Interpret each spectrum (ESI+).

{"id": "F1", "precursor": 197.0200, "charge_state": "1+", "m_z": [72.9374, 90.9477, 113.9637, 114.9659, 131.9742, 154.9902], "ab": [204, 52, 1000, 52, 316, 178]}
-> Reads as inorganic or metal-containing ion. (p = 0.80). Elutes at 3.4 min.

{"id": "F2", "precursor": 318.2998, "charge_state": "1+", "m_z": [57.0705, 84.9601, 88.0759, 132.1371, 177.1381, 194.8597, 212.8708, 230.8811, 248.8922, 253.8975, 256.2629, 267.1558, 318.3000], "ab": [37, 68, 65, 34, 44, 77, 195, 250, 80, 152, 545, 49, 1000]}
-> C18H40NO3+; most likely C18H39NO3 as [M+H]+. No structure assigned. Elutes at 5.1 min.

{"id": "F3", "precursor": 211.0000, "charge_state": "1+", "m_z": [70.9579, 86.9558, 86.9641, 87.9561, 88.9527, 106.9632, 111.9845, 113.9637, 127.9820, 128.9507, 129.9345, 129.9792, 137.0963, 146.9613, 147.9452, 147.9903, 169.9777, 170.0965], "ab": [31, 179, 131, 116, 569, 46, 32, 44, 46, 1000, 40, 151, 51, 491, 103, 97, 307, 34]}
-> Reads as inorganic or metal-containing ion. (p = 0.80). Elutes at 5.4 min.

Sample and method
MS platform: Q Exactive
This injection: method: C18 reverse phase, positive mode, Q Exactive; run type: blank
Study: ONR Primary - plasma
Accession: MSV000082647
